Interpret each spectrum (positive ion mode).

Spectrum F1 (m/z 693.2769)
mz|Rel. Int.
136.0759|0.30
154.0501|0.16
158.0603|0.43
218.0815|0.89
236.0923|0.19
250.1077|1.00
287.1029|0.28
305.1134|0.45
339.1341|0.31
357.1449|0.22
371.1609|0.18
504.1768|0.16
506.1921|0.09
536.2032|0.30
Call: Low-mass fragments fit 154.0501 C7H8NO3+, 136.0759 C8H10NO+. Possible markers: 136.0759 (tyrosine immonium). Formula candidates: C35H41N4O11+ (score 0.14, explains 100%). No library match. Collision energy 27.5.

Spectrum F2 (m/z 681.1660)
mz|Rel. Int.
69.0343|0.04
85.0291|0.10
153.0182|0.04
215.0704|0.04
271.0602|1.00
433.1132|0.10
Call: Tentatively O=C(O)CC(=O)OCC1OC(Oc2ccc(-c3cc(=O)c4c(O)cc(OC5OC(CO)C(O)C(O)C5O)cc4o3)cc2)C(O)C(O)C1O or a related isomer (C30H32O18, [M+H]+). Estimated probability 0.52. Collision energy 27.5.
Peak formulas, by exact mass: 85.0291 = C4H5O2+; 271.0602 = C15H11O5+; 433.1132 = C21H21O10+

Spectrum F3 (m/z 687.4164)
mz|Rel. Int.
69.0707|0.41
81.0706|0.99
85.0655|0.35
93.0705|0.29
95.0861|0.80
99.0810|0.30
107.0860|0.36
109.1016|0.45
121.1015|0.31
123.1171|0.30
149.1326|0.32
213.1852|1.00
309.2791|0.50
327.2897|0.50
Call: Tentative composition C32H63O15+. Estimated probability 0.81. Collision energy 27.5.
Peak formulas, by exact mass: 69.0707 = C5H9+; 81.0706 = C6H9+; 85.0655 = C5H9O+; 93.0705 = C7H9+; 95.0861 = C7H11+; 99.0810 = C6H11O+; 107.0860 = C8H11+; 109.1016 = C8H13+; 121.1015 = C9H13+; 123.1171 = C9H15+; 149.1326 = C11H17+; 213.1852 = C13H25O2+; 309.2791 = C20H37O2+; 327.2897 = C20H39O3+

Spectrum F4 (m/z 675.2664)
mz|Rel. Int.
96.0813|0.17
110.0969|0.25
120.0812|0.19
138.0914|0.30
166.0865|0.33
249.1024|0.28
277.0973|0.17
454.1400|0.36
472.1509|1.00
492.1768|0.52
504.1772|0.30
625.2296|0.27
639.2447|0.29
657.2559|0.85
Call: Ion C35H39N4O10+, likely [M+H]+ of C35H38N4O10; structure open. Class: Tetrapyrroles and derivatives. Estimated probability 0.88. Collision energy 27.5.
Peak formulas, by exact mass: 96.0813 = C6H10N+; 110.0969 = C7H12N+; 120.0812 = C8H10N+; 138.0914 = C8H12NO+; 166.0865 = C9H12NO2+; 249.1024 = C16H13N2O+; 277.0973 = C17H13N2O2+; 454.1400 = C26H20N3O5+; 472.1509 = C26H22N3O6+; 492.1768 = C26H26N3O7+; 504.1772 = C27H26N3O7+; 625.2296 = C34H33N4O8+ (CH6O2 lost); 639.2447 = C35H35N4O8+ (2 H2O lost); 657.2559 = C35H37N4O9+ (H2O lost)

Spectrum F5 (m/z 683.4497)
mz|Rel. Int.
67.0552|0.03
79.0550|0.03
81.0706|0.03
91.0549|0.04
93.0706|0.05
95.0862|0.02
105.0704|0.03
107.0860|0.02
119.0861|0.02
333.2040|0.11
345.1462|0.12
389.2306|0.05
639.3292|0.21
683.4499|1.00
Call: Tentative composition C39H64NaO8+. This spectrum alone may not be enough to confirm it. Estimated probability 0.74. Collision energy 27.5.
Peak formulas, by exact mass: 67.0552 = C5H7+; 79.0550 = C6H7+; 81.0706 = C6H9+; 91.0549 = C7H7+; 93.0706 = C7H9+; 95.0862 = C7H11+; 105.0704 = C8H9+; 107.0860 = C8H11+; 119.0861 = C9H11+; 333.2040 = C18H30NaO4+; 389.2306 = C21H34NaO5+; 683.4499 = C39H64NaO8+ (precursor)

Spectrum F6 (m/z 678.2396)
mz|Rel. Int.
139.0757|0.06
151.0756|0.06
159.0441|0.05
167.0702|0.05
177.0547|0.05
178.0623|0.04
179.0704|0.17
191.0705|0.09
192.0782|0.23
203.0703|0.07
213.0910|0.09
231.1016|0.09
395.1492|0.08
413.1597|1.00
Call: Formula candidates: C32H40NO15+ (score 0.81, explains 97%). Assuming C32H40NO15+: peaks explained: 413.1597 C23H25O7+, 395.1492 C23H23O6+, 231.1016 C14H15O3+, 213.0910 C14H13O2+, 203.0703 C12H11O3+, 191.0705 C11H11O3+, 179.0704 C10H11O3+, 177.0547 C10H9O3+, 167.0702 C9H11O3+, 159.0441 C10H7O2+, 151.0756 C9H11O2+, 139.0757 C8H11O2+. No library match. Collision energy 27.5.

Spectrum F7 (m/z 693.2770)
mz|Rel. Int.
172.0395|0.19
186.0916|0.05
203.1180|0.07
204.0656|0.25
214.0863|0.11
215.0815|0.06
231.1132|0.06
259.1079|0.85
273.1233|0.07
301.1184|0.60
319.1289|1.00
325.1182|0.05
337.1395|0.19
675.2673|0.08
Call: Tentative composition C35H41N4O11+. Estimated probability 0.71. Collision energy 27.5.
Peak formulas, by exact mass: 172.0395 = C10H6NO2+; 186.0916 = C12H12NO+; 203.1180 = C12H15N2O+; 204.0656 = C11H10NO3+; 214.0863 = C13H12NO2+; 215.0815 = C12H11N2O2+; 231.1132 = C13H15N2O2+; 259.1079 = C14H15N2O3+; 273.1233 = C15H17N2O3+; 301.1184 = C16H17N2O4+; 319.1289 = C16H19N2O5+; 325.1182 = C18H17N2O4+; 337.1395 = C16H21N2O6+; 675.2673 = C35H39N4O10+ (H2O lost)

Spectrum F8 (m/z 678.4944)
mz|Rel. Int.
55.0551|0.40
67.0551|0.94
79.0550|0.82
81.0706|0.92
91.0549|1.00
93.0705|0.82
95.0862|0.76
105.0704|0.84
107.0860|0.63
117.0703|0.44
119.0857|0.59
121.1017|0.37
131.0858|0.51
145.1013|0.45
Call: Low-mass fragments fit 145.1013 C11H13+, 131.0858 C10H11+, 121.1017 C9H13+, 119.0857 C9H11+, 117.0703 C9H9+, 107.0860 C8H11+, 105.0704 C8H9+, 93.0705 C7H9+. Formula: undetermined. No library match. Collision energy 27.5.

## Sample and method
Organism listed for the study: Amorpha fruticosa
MS platform: Q Exactive
Project: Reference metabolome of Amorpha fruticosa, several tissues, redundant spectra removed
